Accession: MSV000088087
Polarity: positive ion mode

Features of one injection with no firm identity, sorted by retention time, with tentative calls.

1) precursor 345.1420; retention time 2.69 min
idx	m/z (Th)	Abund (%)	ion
1	70.0655	4	C4H8N+
2	72.0811	20	C4H10N+
3	86.0965	50	C5H12N+
4	87.0998	4
5	160.1331	3	C8H18NO2+ loss of C8H4NNaO3
6	181.0496	9	C9H9O4+ loss of C7H13N2NaO
7	185.1652	27
8	186.1685	6
9	199.1807	4
10	204.0634	32	C9H11NNaO3+ loss of C7H11NO2
11	205.0666	3
12	207.0503	4
13	213.1601	11
14	345.1421	100	C16H22N2NaO5+ (precursor)
Ion formula probably C16H22N2NaO5+. Another ion of the same compound would help confirm this.

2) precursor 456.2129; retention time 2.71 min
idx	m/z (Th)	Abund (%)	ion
1	170.0965	13	C12H12N+
2	184.1125	6	C13H14N+
3	212.1072	11	C14H14NO+
4	294.1600	100	C18H20N3O+ loss of C6H10O5
5	295.1635	24
6	456.2130	11	C24H30N3O6+ (precursor)
Ion formula probably C24H30N3O6+. Another ion of the same compound would help confirm this.

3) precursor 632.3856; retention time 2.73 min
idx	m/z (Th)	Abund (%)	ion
1	69.0338	11	C4H5O+
2	73.0288	9	C3H5O2+
3	83.0494	10	C5H7O+
4	87.0441	40	C4H7O2+
5	89.0597	100	C4H9O2+
6	95.0492	8	C6H7O+
7	99.0441	30	C5H7O2+
8	103.0390	43	C4H7O3+
9	111.0442	18	C6H7O2+
10	125.0601	8	C7H9O2+
11	133.0862	52	C6H13O3+
12	155.0704	23	C8H11O3+
13	177.1124	8	C8H17O4+
14	257.0900	9
Ion formula probably C28H58NO14+.
